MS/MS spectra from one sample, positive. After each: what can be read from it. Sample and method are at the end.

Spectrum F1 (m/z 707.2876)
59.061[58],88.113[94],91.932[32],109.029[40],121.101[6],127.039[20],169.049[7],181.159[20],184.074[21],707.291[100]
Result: Ion formula probably C34H54KO9P2+. Another ion of the same compound would help confirm this. tR 271 s.

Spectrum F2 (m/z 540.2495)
59.061[11],73.029[4] "C3H5O2+",89.060[13],103.040[100] "C4H7O3+",104.107[4],133.086[9],315.128[35] "C17H25Cl2O+",327.202[7],359.154[7] "C19H29Cl2O2+ (C6H15NO5 lost)",540.249[10] "C25H44Cl2NO7+ precursor"
Result: Ion formula probably C25H44Cl2NO7+. (p = 0.64). tR 272 s.

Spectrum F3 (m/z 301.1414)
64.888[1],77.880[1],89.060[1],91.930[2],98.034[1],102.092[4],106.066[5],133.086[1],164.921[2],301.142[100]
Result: Fragments with one fitting formula: 106.066 C7H8N+, 89.060 C4H9O2+. Possible markers: 89.060 (polyethylene glycol unit). tR 274 s.

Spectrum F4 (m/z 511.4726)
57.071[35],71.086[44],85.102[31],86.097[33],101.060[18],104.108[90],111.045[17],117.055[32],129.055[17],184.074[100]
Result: Fragments with one fitting formula: 117.055 C5H9O3+, 104.108 C5H14NO+, 86.097 C5H12N+, 85.102 C6H13+, 71.086 C5H11+, 57.071 C4H9+. Possible markers: 104.108 (choline). tR 275 s.

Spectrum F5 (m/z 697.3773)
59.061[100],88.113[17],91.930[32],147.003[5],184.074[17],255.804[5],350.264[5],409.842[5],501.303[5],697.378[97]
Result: Fragments with one fitting formula: 88.113 C5H14N+, 59.061 C2H7N2+. tR 276 s.

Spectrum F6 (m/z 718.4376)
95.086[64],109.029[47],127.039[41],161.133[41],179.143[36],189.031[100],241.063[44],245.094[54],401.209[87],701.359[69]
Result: Fragments with one fitting formula: 95.086 C7H11+. tR 277 s.

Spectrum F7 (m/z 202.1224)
145.089[1],173.084[1],174.092[42] "C11H12NO+ (C2H4 lost)",175.095[3],202.123[100] "C13H16NO+ precursor"
Result: [M+H]+ of C13H15NO; best candidate, uncertain: 6-ethoxy-2,4-dimethylquinoline, CCOc1ccc2nc(C)cc(C)c2c1. (p = 0.67). tR 279 s.
Possible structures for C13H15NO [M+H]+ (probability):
- 6-ethoxy-2,4-dimethylquinoline, CCOc1ccc2nc(C)cc(C)c2c1 67%
- other 33%

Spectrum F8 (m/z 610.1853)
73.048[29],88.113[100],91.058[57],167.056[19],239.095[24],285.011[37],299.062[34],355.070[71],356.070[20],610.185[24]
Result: Likely siloxane background ion. (p = 0.95). tR 281 s.

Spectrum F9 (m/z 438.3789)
59.061[6],60.082[3],89.060[36],90.977[3],91.931[7],102.128[100],103.132[3],133.086[18],155.010[11],239.149[25] "C10H23O6+ (C13H29N lost)"
Result: Ion formula probably C23H52NO6+. Class: Organooxygen compounds. (p = 0.76). tR 282 s.

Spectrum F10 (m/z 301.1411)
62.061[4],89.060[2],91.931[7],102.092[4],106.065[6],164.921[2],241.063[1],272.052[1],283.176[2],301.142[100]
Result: Fragments with one fitting formula: 106.065 C7H8N+, 89.060 C4H9O2+, 62.061 C2H8NO+. Possible markers: 89.060 (polyethylene glycol unit). tR 282 s.

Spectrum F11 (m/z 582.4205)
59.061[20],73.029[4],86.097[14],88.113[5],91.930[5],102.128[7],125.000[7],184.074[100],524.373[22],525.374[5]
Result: Fragments with one fitting formula: 102.128 C6H16N+, 88.113 C5H14N+, 86.097 C5H12N+, 59.061 C2H7N2+. tR 285 s.

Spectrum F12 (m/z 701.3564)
57.071[10] "C4H9+",71.050[6] "C4H7O+",83.050[27] "C5H7O+",88.113[10],91.932[8],189.032[100] "C7H10O4P+",241.063[36] "C11H14O4P+",245.094[42] "C11H18O4P+",401.209[60] "C20H34O6P+",402.214[9]
Result: Ion formula probably C35H59O10P2+. (p = 0.58). tR 285 s.
Possible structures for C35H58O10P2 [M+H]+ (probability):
- COP(=O)(OCC(CO)(CO)COP(=O)(OC)Oc1ccc(C(C)(C)C)cc1C(C)(C)C)Oc1ccc(C(C)(C)C)cc1C(C)(C)C (in silico) 14%
- other 86%

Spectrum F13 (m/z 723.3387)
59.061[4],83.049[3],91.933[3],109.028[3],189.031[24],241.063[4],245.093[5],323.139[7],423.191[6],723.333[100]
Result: Fragments with one fitting formula: 59.061 C2H7N2+. tR 285 s.

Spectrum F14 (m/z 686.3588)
83.050[69] "C5H7O+",181.026[93] "C5H10O5P+",189.031[31] "C7H10O4P+",227.047[22] "C10H12O4P+",313.120[54] "C15H22O5P+",369.183[66] "C19H30O5P+",557.207[27] "C26H39O9P2+ (C8H19N lost)",613.270[48] "C30H47O9P2+ (C4H11N lost)",669.332[100] "C34H55O9P2+ (NH3 lost)",670.336[29]
Result: C34H58NO9P2+; most likely C34H54O9P2 as [M+NH4]+. No structure assigned. (p = 0.79). tR 289 s.

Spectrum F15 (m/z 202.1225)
145.088[1],173.084[1],174.092[40] "C11H12NO+ (C2H4 lost)",175.095[3],202.123[100] "C13H16NO+ precursor"
Result: [M+H]+ of C13H15NO; best candidate, uncertain: 6-ethoxy-2,4-dimethylquinoline, CCOc1ccc2nc(C)cc(C)c2c1. (p = 0.67). tR 289 s.
Possible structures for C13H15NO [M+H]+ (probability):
- 6-ethoxy-2,4-dimethylquinoline, CCOc1ccc2nc(C)cc(C)c2c1 67%
- other 33%

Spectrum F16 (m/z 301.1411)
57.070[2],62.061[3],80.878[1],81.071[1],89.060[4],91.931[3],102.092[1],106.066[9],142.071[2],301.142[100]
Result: Fragments with one fitting formula: 106.066 C7H8N+, 89.060 C4H9O2+, 81.071 C6H9+, 62.061 C2H8NO+, 57.070 C4H9+. Possible markers: 89.060 (polyethylene glycol unit). tR 292 s.

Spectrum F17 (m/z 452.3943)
57.071[11] "C4H9+",59.061[22],73.029[6] "C3H5O2+",89.060[100],103.040[40] "C4H7O3+",133.086[56],155.070[12] "C8H11O3+",163.133[11] "C8H19O3+",239.149[96] "C10H23O6+",315.128[10]
Result: [M+NH4]+ of C24H50O6; probably CCCCCCCCCCCCCCOCCOCCOCCOCCOCCO or a near isomer. (p = 0.73). tR 293 s.
Possible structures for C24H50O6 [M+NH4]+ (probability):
- CCCCCCCCCCCCCCOCCOCCOCCOCCOCCO 73%
- other 27%

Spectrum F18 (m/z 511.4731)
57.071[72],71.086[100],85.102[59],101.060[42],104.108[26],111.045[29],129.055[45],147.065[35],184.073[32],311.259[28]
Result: Fragments with one fitting formula: 104.108 C5H14NO+, 85.102 C6H13+, 71.086 C5H11+, 57.071 C4H9+. Possible markers: 104.108 (choline). tR 294 s.

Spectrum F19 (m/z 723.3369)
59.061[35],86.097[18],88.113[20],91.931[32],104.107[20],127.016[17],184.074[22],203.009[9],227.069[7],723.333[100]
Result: Fragments with one fitting formula: 104.107 C5H14NO+, 88.113 C5H14N+, 86.097 C5H12N+, 59.061 C2H7N2+. Possible markers: 104.107 (choline). tR 295 s.

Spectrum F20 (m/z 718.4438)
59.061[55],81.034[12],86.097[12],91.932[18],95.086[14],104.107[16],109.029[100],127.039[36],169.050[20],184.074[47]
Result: Fragments with one fitting formula: 104.107 C5H14NO+, 95.086 C7H11+, 86.097 C5H12N+, 59.061 C2H7N2+. Possible markers: 104.107 (choline). tR 297 s.

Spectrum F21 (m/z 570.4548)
59.061[65],73.029[10] "C3H5O2+",88.113[19],89.060[100] "C4H9O2+",91.929[33],91.935[8],133.086[73] "C6H13O3+",177.112[6] "C8H17O4+",371.227[58] "C16H35O9+ (C13H29N lost)",570.456[9] "C29H64NO9+ precursor"
Result: Ion formula probably C29H64NO9+. (p = 0.61). tR 297 s.
Possible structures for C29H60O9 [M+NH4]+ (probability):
- CCCCCCCCCCCC(C)OCCOCCOCCOCCOCCOCCOCCOCCO 16%
- CCCCCCCCCCCCCOCCOCCOCCOCCOCCOCCOCCOCCO 16%
- other 68%

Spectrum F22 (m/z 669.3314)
83.050[79] "C5H7O+",147.117[18] "C11H15+",181.026[100] "C5H10O5P+",189.031[36] "C7H10O4P+",227.047[22] "C10H12O4P+",313.120[63] "C15H22O5P+",369.182[59] "C19H30O5P+",557.206[18] "C26H39O9P2+ (C8H16 lost)",613.271[54] "C30H47O9P2+ (C4H8 lost)",669.333[96] "C34H55O9P2+ precursor"
Result: C34H55O9P2+; most likely C34H54O9P2 as [M+H]+. No structure assigned. (p = 0.84). tR 298 s.
Possible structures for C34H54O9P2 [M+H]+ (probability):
- COP(=O)(OCC1(CO)COP(=O)(Oc2ccc(C(C)(C)C)cc2C(C)(C)C)OC1)Oc1ccc(C(C)(C)C)cc1C(C)(C)C (in silico) 19%
- other 81%

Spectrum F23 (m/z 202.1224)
145.089[1],173.084[1],174.092[40] "C11H12NO+ (C2H4 lost)",175.095[4],202.123[100] "C13H16NO+ precursor"
Result: [M+H]+ of C13H15NO; best candidate, uncertain: 6-ethoxy-2,4-dimethylquinoline, CCOc1ccc2nc(C)cc(C)c2c1. Class: Quinolines and derivatives. (p = 0.67). tR 298 s.
Possible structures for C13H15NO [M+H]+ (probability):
- 6-ethoxy-2,4-dimethylquinoline, CCOc1ccc2nc(C)cc(C)c2c1 67%
- other 33%

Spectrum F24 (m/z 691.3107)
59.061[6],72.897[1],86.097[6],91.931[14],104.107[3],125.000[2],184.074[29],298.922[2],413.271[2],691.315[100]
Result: Fragments with one fitting formula: 104.107 C5H14NO+, 86.097 C5H12N+, 59.061 C2H7N2+. tR 299 s.

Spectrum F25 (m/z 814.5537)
59.061[19],81.070[8] "C6H9+",86.097[53] "C5H12N+",91.932[25],146.982[35] "C2H5NaO4P+",184.073[32],631.492[100],632.499[28],755.480[19],814.558[70] "C42H82NNaO10P+ precursor"
Result: Likely the lipid PC 34:1;O2 (C42H82NO10P, [M+Na]+). (p = 0.78). tR 300 s.

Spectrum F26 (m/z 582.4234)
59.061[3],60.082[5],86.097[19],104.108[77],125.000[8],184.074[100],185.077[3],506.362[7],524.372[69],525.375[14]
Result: Fragments with one fitting formula: 104.108 C5H14NO+, 86.097 C5H12N+. Possible markers: 104.108 (choline). tR 303 s.

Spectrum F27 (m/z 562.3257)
59.061[14],86.097[16] "C5H12N+",88.113[6] "C5H14N+",91.928[2],91.933[6],104.108[100] "C5H14NO+",503.252[20] "C23H45KO7P+ (C3H9N lost)",562.329[45] "C26H54KNO7P+ precursor"
Result: A weak lead: LPC 18:0, C26H54NO7P, [M+K]+. (p = 0.55). tR 303 s.

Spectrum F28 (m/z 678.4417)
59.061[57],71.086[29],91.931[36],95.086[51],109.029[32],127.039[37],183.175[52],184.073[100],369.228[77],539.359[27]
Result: Fragments with one fitting formula: 95.086 C7H11+, 71.086 C5H11+, 59.061 C2H7N2+. tR 304 s.

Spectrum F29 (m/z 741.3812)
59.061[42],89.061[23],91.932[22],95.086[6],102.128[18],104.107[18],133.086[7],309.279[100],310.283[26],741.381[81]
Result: Ion formula probably C36H62KO13+. Another ion of the same compound would help confirm this. tR 304 s.

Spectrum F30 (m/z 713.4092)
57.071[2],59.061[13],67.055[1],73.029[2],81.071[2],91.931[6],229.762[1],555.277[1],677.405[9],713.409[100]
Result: Ion formula C35H62NaO13+; adduct and structure open. Another ion of the same compound would help confirm this. tR 305 s.

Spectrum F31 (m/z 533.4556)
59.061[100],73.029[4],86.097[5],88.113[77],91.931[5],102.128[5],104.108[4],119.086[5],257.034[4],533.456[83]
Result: Ion formula C32H62NaO4+; adduct and structure open. Another ion of the same compound would help confirm this. Much of the strong signal is not assigned to this ion. tR 306 s.

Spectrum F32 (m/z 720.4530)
81.034[14] "C5H5O+",81.071[19] "C6H9+",95.086[15] "C7H11+",109.029[100] "C6H5O2+",121.102[13] "C9H13+",127.039[43] "C6H7O3+",163.148[23] "C12H19+",169.050[28] "C8H9O4+",181.159[41] "C12H21O+",581.370[15]
Result: C36H66NO13+; most likely C36H62O13 as [M+NH4]+. No structure assigned. (p = 0.77). tR 306 s.

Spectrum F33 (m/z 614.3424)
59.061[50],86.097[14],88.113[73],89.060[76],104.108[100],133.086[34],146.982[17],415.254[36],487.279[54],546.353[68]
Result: Fragments with one fitting formula: 104.108 C5H14NO+, 89.060 C4H9O2+, 88.113 C5H14N+, 86.097 C5H12N+, 59.061 C2H7N2+. Possible markers: 104.108 (choline), 89.060 (polyethylene glycol unit). tR 307 s.

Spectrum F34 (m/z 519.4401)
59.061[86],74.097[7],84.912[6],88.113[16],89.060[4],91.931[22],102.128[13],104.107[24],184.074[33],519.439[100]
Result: Fragments with one fitting formula: 104.107 C5H14NO+, 102.128 C6H16N+, 88.113 C5H14N+, 74.097 C4H12N+, 59.061 C2H7N2+. Possible markers: 104.107 (choline). tR 307 s.

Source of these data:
MS platform: Q-Exactive
Preparation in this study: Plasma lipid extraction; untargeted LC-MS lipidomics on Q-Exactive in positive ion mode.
Run type: pooled QC
Study: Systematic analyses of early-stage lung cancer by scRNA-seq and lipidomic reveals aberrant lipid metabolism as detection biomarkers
